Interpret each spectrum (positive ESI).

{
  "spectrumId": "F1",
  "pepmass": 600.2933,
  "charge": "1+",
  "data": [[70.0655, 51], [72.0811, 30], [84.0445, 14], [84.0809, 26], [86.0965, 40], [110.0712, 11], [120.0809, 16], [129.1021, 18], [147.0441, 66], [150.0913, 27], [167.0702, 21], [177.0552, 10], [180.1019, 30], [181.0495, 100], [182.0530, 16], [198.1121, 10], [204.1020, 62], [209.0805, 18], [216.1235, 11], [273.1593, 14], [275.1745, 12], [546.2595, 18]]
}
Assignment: Mass differences fit 3 H2O to 546.2595. Small ions: 120.0809 C8H10N+, 86.0965 C5H12N+, 84.0809 C5H10N+, 84.0445 C4H6NO+, 72.0811 C4H10N+, 70.0655 C4H8N+. No formula scored well. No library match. It comes off at 2.4 min.

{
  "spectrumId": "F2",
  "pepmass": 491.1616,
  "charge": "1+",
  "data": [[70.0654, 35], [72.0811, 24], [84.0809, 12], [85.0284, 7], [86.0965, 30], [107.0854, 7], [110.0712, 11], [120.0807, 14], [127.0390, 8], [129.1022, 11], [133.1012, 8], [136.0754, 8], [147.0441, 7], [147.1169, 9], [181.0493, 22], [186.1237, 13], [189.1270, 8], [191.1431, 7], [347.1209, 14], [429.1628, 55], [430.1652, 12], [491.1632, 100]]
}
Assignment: Small ions: 147.1169 C11H15+, 133.1012 C10H13+, 120.0807 C8H10N+, 107.0854 C8H11+, 86.0965 C5H12N+, 85.0284 C4H5O2+, 84.0809 C5H10N+, 72.0811 C4H10N+, 70.0654 C4H8N+. Ranked ion formulas (unconfirmed): C18H27N4O12+ (95% of fragment height). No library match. It comes off at 2.5 min.

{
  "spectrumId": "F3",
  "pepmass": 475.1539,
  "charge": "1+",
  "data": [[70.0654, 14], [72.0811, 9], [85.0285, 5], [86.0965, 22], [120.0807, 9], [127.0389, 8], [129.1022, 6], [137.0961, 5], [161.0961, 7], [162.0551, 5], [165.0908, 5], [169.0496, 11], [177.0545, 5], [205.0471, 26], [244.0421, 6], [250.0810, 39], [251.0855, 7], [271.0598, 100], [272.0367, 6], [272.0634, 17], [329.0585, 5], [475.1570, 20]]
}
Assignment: Small ions: 120.0807 C8H10N+, 86.0965 C5H12N+, 85.0285 C4H5O2+, 72.0811 C4H10N+, 70.0654 C4H8N+. No formula scored well. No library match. It comes off at 2.4 min.

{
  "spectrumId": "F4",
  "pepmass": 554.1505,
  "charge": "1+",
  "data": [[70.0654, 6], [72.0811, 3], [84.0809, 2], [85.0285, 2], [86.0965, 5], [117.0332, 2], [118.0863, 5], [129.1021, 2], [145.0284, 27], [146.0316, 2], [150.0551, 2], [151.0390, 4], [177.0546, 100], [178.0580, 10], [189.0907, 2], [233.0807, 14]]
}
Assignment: Likely formula C24H24O14 ([M+NH4]+, ion C24H28NO14+). Confidence 0.72. It comes off at 2.5 min.
Fragment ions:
  145.0284: C9H5O2+
  151.0390: C8H7O3+
  177.0546: C10H9O3+
  233.0807: C13H13O4+
Structure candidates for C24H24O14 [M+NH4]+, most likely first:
  COc1cc(C=CC(=O)OC(C(O)C(=O)O)C(O)C(OC(=O)c2ccc(O)c(OC)c2)C(=O)O)ccc1O (in silico) 7%
  COc1cc(C=CC(=O)OC(C(=O)O)C(O)C(O)C(OC(=O)c2ccc(O)c(OC)c2)C(=O)O)ccc1O (in silico) 6%
  none of these 87%

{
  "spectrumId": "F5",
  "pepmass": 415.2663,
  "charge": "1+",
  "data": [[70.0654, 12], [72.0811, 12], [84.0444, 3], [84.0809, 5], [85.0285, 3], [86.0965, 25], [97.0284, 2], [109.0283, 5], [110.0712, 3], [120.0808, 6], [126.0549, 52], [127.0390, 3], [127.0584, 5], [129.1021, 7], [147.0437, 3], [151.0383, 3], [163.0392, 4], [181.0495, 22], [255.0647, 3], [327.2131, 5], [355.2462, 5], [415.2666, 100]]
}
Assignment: Mass differences fit C2H4O2 to 355.2462. Small ions: 120.0808 C8H10N+, 86.0965 C5H12N+, 85.0285 C4H5O2+, 84.0809 C5H10N+, 84.0444 C4H6NO+, 72.0811 C4H10N+, 70.0654 C4H8N+. No formula scored well. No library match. It comes off at 2.5 min.

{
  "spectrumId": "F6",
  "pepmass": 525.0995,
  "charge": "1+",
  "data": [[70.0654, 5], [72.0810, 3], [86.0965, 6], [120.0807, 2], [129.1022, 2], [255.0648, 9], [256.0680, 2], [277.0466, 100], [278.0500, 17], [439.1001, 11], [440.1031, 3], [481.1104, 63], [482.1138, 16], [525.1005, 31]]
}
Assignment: Likely Malonyldaidzin, O=C(O)CC(=O)OCC1OC(Oc2ccc3c(=O)c(-c4ccc(O)cc4)coc3c2)C(O)C(O)C1O or a close isomer (C24H22O12, [M+Na]+). Confidence 0.82. It comes off at 2.6 min.
Fragment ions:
  255.0648: C15H11O4+
  277.0466: C15H10NaO4+
  439.1001: C21H20NaO9+ loss of C3H2O3
  481.1104: C23H22NaO10+ loss of CO2
  525.1005: C24H22NaO12+ (precursor)
Structure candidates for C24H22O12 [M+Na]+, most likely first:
  Malonyldaidzin, O=C(O)CC(=O)OCC1OC(Oc2ccc3c(=O)c(-c4ccc(O)cc4)coc3c2)C(O)C(O)C1O 43%
  O=C(O)CC(=O)OCC1OC(Oc2cc(O)c3c(=O)c(-c4ccccc4)coc3c2)C(O)C(O)C1O 7%
  none of these 50%

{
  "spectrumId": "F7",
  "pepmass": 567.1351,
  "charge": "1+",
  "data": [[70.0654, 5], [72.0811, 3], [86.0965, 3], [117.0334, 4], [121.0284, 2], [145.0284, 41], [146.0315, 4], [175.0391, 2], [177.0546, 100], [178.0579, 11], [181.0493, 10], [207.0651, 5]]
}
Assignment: Tentative composition C25H27O15+. Confidence 0.66. It comes off at 2.4 min.
Fragment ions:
  117.0334: C8H5O+
  145.0284: C9H5O2+
  177.0546: C10H9O3+
  181.0493: C9H9O4+
  207.0651: C11H11O4+
Structure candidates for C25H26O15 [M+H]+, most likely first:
  COc1cc(C=CC(=O)OC(C(=O)O)C(O)C(O)C(OC(=O)c2cc(OC)c(O)c(OC)c2)C(=O)O)ccc1O (in silico) 13%
  none of these 87%

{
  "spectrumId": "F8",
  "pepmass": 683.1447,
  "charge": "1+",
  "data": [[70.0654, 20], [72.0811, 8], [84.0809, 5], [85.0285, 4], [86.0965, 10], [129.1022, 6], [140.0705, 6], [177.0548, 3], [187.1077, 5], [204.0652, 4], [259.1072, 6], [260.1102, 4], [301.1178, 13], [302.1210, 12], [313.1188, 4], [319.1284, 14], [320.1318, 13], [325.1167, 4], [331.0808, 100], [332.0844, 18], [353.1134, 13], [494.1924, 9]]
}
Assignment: Small ions: 86.0965 C5H12N+, 72.0811 C4H10N+, 70.0654 C4H8N+. No formula scored well. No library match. It comes off at 2.5 min.

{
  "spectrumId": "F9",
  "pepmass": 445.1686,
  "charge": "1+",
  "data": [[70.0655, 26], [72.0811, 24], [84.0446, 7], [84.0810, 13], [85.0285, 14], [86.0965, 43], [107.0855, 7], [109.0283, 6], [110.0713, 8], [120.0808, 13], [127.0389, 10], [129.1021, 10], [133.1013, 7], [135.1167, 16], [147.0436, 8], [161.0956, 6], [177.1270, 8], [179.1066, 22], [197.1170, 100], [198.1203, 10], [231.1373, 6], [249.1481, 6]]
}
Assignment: Small ions: 135.1167 C10H15+, 133.1013 C10H13+, 120.0808 C8H10N+, 107.0855 C8H11+, 86.0965 C5H12N+, 85.0285 C4H5O2+, 84.0810 C5H10N+, 84.0446 C4H6NO+, 72.0811 C4H10N+, 70.0655 C4H8N+. No formula scored well. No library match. It comes off at 2.5 min.

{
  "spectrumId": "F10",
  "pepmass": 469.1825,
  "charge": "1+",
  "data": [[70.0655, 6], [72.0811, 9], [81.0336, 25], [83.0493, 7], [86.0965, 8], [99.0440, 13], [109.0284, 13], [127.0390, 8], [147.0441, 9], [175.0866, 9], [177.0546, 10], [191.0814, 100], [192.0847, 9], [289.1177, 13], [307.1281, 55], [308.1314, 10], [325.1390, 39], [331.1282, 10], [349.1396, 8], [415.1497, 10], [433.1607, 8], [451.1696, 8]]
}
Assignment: Tentative composition C21H29N2O10+. Confidence 0.54. It comes off at 2.5 min.
Fragment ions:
  70.0655: C4H8N+
  72.0811: C4H10N+
  81.0336: C5H5O+
  83.0493: C5H7O+
  86.0965: C5H12N+
  99.0440: C5H7O2+
  109.0284: C6H5O2+
  127.0390: C6H7O3+
  147.0441: C9H7O2+
  175.0866: C10H11N2O+
  177.0546: C10H9O3+
  191.0814: C10H11N2O2+
  289.1177: C15H17N2O4+ loss of C6H12O6
  307.1281: C15H19N2O5+ loss of C6H10O5
  325.1390: C15H21N2O6+ loss of C6H8O4
  331.1282: C17H19N2O5+ loss of C4H10O5
  349.1396: C17H21N2O6+ loss of C4H8O4
  415.1497: C21H23N2O7+ loss of 3 H2O
  433.1607: C21H25N2O8+ loss of 2 H2O
  451.1696: C21H27N2O9+ loss of H2O

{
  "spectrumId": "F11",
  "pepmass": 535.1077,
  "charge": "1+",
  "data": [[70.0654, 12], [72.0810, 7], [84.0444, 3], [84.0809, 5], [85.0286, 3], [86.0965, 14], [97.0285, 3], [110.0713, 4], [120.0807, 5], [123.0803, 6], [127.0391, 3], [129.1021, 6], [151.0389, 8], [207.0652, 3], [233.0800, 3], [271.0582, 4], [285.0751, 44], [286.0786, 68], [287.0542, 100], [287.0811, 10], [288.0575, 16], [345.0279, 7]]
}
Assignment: Small ions: 86.0965 C5H12N+, 84.0809 C5H10N+, 72.0810 C4H10N+, 70.0654 C4H8N+. No formula scored well. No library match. It comes off at 2.5 min.

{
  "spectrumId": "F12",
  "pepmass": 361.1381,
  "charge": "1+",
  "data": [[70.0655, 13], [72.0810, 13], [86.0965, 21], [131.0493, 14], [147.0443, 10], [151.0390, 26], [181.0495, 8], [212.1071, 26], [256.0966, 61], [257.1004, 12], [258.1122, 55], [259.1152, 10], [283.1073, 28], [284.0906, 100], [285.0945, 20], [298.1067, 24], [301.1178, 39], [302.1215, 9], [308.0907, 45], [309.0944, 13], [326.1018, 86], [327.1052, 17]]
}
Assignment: Tentative composition C18H21N2O6+. This spectrum alone may not be enough to confirm it. Confidence 0.63. It comes off at 2.5 min.
Fragment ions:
  70.0655: C4H8N+
  72.0810: C4H10N+
  86.0965: C5H12N+
  131.0493: C9H7O+
  147.0443: C9H7O2+
  151.0390: C8H7O3+
  181.0495: C9H9O4+ loss of C9H12N2O2
  212.1071: C14H14NO+ loss of C4H7NO5
  256.0966: C15H14NO3+ loss of C3H7NO3
  258.1122: C15H16NO3+ loss of C3H5NO3
  283.1073: C16H15N2O3+ loss of C2H6O3
  284.0906: C16H14NO4+ loss of C2H7NO2
  298.1067: C17H16NO4+ loss of CH5NO2
  301.1178: C16H17N2O4+ loss of C2H4O2
  308.0907: C18H14NO4+ loss of 2 H2O + NH3
  326.1018: C18H16NO5+ loss of H2O + NH3

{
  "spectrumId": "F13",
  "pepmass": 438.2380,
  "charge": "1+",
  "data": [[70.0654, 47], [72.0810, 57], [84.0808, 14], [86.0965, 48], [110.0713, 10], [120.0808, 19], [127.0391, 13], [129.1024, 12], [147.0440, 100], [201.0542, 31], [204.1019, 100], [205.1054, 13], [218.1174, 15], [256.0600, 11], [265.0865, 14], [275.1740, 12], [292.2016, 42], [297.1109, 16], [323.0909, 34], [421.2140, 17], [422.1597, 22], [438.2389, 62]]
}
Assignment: Likely Dicoumaroyl Spermidine, O=C(C=Cc1ccc(O)cc1)NCCCCNCCCNC(=O)C=Cc1ccc(O)cc1 or a close isomer (C25H31N3O4, [M+H]+). Confidence 0.79. It comes off at 2.6 min.
Fragment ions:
  70.0654: C4H8N+
  72.0810: C4H10N+
  84.0808: C5H10N+
  86.0965: C5H12N+
  110.0713: C5H8N3+
  120.0808: C8H10N+
  127.0391: C6H7O3+
  129.1024: C6H13N2O+
  147.0440: C9H7O2+
  201.0542: C12H9O3+
  204.1019: C12H14NO2+
  218.1174: C13H16NO2+
  256.0600: C14H10NO4+ loss of C11H22N2
  265.0865: C17H13O3+ loss of C8H19N3O
  275.1740: C16H23N2O2+ loss of C9H9NO2
  292.2016: C16H26N3O2+ loss of C9H6O2
  421.2140: C25H29N2O4+ loss of NH3
  438.2389: C25H32N3O4+ (precursor)
Structure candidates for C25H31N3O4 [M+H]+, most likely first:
  Dicoumaroyl Spermidine, O=C(C=Cc1ccc(O)cc1)NCCCCNCCCNC(=O)C=Cc1ccc(O)cc1 40%
  O=C1CC(c2ccc(O)cc2)NCCCN(C(=O)C=Cc2ccc(O)cc2)CCCCN1 10%
  none of these 50%

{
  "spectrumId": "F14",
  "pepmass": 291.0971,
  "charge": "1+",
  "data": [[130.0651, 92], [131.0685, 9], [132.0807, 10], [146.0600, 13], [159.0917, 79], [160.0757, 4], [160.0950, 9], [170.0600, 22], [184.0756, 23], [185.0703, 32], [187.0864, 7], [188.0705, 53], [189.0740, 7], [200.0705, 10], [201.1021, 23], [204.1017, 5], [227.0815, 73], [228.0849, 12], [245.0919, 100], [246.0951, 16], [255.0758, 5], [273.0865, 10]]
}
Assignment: Tentatively Malonyltryptophan, O=C(O)CC(=O)NC(Cc1c[nH]c2ccccc12)C(=O)O (C14H14N2O5, [M+H]+). Likely class: Carboxylic acids and derivatives. Confidence 0.67. It comes off at 2.4 min.
Fragment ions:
  130.0651: C9H8N+ loss of C5H7NO5
  132.0807: C9H10N+ loss of C5H5NO5
  146.0600: C9H8NO+ loss of C5H7NO4
  159.0917: C10H11N2+ loss of C4H4O5
  160.0757: C10H10NO+ loss of C4H5NO4
  170.0600: C11H8NO+ loss of C3H7NO4
  184.0756: C12H10NO+ loss of C2H5NO4
  185.0703: C11H9N2O+ loss of C3H6O4
  187.0864: C11H11N2O+ loss of C3H4O4
  188.0705: C11H10NO2+ loss of C3H5NO3
  200.0705: C12H10NO2+ loss of C2H5NO3
  201.1021: C12H13N2O+ loss of C2H2O4
  204.1017: C12H14NO2+ loss of C2HNO3
  227.0815: C13H11N2O2+ loss of CH2O2 + H2O
  245.0919: C13H13N2O3+ loss of CH2O2
  255.0758: C14H11N2O3+ loss of 2 H2O
  273.0865: C14H13N2O4+ loss of H2O
Structure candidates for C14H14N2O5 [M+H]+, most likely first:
  Malonyltryptophan, O=C(O)CC(=O)NC(Cc1c[nH]c2ccccc12)C(=O)O 67%
  none of these 33%

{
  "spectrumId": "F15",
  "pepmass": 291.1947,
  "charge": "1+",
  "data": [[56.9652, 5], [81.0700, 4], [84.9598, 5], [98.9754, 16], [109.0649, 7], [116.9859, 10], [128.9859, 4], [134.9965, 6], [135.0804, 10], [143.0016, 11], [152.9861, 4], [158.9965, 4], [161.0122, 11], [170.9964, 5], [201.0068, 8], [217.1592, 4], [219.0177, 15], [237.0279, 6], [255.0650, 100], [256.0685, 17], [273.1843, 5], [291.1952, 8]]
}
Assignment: Tentative composition C18H27O3+. A better scan would help confirm this. Much of the strong signal is not assigned to this ion. It comes off at 2.6 min.

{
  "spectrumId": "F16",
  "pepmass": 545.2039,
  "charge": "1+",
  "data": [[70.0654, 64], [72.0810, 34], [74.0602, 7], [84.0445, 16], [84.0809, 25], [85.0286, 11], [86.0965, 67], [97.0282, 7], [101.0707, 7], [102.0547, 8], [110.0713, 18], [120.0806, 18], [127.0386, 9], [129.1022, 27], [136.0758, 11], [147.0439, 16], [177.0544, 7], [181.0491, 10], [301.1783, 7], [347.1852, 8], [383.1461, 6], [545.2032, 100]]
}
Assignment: Small ions: 120.0806 C8H10N+, 102.0547 C4H8NO2+, 101.0707 C4H9N2O+, 86.0965 C5H12N+, 85.0286 C4H5O2+, 84.0809 C5H10N+, 84.0445 C4H6NO+, 74.0602 C3H8NO+, 72.0810 C4H10N+, 70.0654 C4H8N+. No formula scored well. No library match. It comes off at 2.5 min.

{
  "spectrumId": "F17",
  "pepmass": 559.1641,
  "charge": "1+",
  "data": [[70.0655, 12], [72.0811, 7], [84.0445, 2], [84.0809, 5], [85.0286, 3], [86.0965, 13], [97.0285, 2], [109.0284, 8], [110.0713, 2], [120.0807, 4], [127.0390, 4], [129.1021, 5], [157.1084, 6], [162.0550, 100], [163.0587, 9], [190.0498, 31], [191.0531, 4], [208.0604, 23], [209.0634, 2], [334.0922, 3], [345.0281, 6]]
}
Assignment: Small ions: 86.0965 C5H12N+, 72.0811 C4H10N+, 70.0655 C4H8N+. No formula scored well. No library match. It comes off at 2.5 min.

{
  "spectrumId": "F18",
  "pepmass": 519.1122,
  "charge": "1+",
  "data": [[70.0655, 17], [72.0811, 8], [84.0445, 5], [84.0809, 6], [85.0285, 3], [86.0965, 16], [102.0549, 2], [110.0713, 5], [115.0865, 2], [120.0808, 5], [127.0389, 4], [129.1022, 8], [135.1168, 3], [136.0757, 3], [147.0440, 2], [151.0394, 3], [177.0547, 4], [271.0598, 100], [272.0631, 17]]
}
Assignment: Small ions: 86.0965 C5H12N+, 84.0809 C5H10N+, 84.0445 C4H6NO+, 72.0811 C4H10N+, 70.0655 C4H8N+. No formula scored well. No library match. It comes off at 2.5 min.

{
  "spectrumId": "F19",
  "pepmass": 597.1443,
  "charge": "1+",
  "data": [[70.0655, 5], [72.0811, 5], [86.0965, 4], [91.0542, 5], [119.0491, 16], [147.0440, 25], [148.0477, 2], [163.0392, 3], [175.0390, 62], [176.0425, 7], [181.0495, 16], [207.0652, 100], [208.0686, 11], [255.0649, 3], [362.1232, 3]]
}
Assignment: Tentative composition C26H29O16+. Likely class: Organooxygen compounds. Confidence 0.79. It comes off at 2.6 min.
Fragment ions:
  91.0542: C7H7+
  119.0491: C8H7O+
  147.0440: C9H7O2+
  175.0390: C10H7O3+
  181.0495: C9H9O4+
  207.0652: C11H11O4+

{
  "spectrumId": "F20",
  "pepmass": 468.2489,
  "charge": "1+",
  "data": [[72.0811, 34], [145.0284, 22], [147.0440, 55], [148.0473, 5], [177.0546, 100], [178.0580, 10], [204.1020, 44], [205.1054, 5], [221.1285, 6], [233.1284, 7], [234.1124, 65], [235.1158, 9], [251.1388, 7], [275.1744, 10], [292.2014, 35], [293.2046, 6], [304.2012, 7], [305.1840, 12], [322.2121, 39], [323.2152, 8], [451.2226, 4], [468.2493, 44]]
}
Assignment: Tentatively COc1cc(C=CC(=O)NCCCCN(CCCN)C(=O)C=Cc2ccc(O)cc2)ccc1O or a related isomer (C26H33N3O5, [M+H]+). Confidence 0.53. It comes off at 2.5 min.
Fragment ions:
  72.0811: C4H10N+
  145.0284: C9H5O2+
  147.0440: C9H7O2+
  177.0546: C10H9O3+
  204.1020: C12H14NO2+
  221.1285: C12H17N2O2+
  233.1284: C13H17N2O2+
  234.1124: C13H16NO3+
  251.1388: C13H19N2O3+
  275.1744: C16H23N2O2+ loss of C10H11NO3
  292.2014: C16H26N3O2+ loss of C10H8O3
  304.2012: C17H26N3O2+ loss of C9H8O3
  305.1840: C17H25N2O3+ loss of C9H9NO2
  322.2121: C17H28N3O3+ loss of C9H6O2
  451.2226: C26H31N2O5+ loss of NH3
  468.2493: C26H34N3O5+ (precursor)
Structure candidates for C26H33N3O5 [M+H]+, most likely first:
  COc1cc(C=CC(=O)NCCCCN(CCCN)C(=O)C=Cc2ccc(O)cc2)ccc1O 12%
  COc1cc(C=CC(=O)NCCCCNCCCNC(=O)C=Cc2ccc(O)cc2)ccc1O 11%
  COc1cc(C=CC(=O)N(CCCCN)CCCNC(=O)C=Cc2ccc(O)cc2)ccc1O 10%
  COc1cc(C=CC(=O)NCCCNCCCCNC(=O)C=Cc2ccc(O)cc2)ccc1O 5%
  none of these 62%

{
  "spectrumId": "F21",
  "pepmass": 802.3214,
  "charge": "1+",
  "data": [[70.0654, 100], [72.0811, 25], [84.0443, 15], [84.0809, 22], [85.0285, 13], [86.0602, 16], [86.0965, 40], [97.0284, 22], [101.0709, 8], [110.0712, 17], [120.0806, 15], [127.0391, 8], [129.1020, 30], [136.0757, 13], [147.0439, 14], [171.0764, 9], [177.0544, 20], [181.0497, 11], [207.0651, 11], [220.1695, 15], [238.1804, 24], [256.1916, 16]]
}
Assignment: Tentative composition C40H48N7O9S+. Confidence 0.52. It comes off at 2.4 min.
Fragment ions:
  70.0654: C4H8N+
  72.0811: C4H10N+
  84.0443: C4H6NO+
  84.0809: C5H10N+
  85.0285: C4H5O2+
  86.0602: C4H8NO+
  86.0965: C5H12N+
  97.0284: C5H5O2+
  101.0709: C4H9N2O+
  110.0712: C5H8N3+
  120.0806: C8H10N+
  127.0391: C6H7O3+
  129.1020: C6H13N2O+
  136.0757: C8H10NO+
  171.0764: C7H11N2O3+
  220.1695: C14H22NO+
  256.1916: C14H26NO3+

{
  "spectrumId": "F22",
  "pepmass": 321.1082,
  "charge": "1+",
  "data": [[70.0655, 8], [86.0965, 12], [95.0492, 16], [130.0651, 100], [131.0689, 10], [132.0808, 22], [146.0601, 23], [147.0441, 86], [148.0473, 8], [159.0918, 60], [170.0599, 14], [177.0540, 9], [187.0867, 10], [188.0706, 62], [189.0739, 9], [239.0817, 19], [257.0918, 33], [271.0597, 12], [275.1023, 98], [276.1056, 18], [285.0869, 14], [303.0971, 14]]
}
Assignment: Tentatively O=C(CC(O)C(=O)O)NC(Cc1c[nH]c2ccccc12)C(=O)O or a related isomer (C15H16N2O6, [M+H]+). Likely class: Carboxylic acids and derivatives. Confidence 0.52. It comes off at 2.4 min.
Fragment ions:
  70.0655: C4H8N+
  86.0965: C5H12N+
  95.0492: C6H7O+
  130.0651: C9H8N+ loss of C6H9NO6
  132.0808: C9H10N+ loss of C6H7NO6
  146.0601: C9H8NO+ loss of C6H9NO5
  147.0441: C9H7O2+ loss of C6H10N2O4
  159.0918: C10H11N2+ loss of C5H6O6
  170.0599: C11H8NO+ loss of C4H9NO5
  177.0540: C10H9O3+ loss of C5H8N2O3
  187.0867: C11H11N2O+ loss of C4H6O5
  188.0706: C11H10NO2+ loss of C4H7NO4
  239.0817: C14H11N2O2+ loss of CH6O4
  257.0918: C14H13N2O3+ loss of CH2O2 + H2O
  275.1023: C14H15N2O4+ loss of CH2O2
  285.0869: C15H13N2O4+ loss of 2 H2O
  303.0971: C15H15N2O5+ loss of H2O
Structure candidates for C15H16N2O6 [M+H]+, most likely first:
  O=C(O)CC(O)C(=O)NC(Cc1c[nH]c2ccccc12)C(=O)O (in silico) 9%
  O=C(CC(O)C(=O)O)NC(Cc1c[nH]c2ccccc12)C(=O)O 9%
  none of these 82%

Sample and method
Sample origin: Mus musculus
Instrument: Q Exactive
Preparation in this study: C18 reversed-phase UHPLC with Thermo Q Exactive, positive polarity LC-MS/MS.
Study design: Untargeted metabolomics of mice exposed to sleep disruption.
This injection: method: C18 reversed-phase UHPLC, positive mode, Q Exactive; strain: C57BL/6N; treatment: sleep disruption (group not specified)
Dataset: ONR MouseStudy
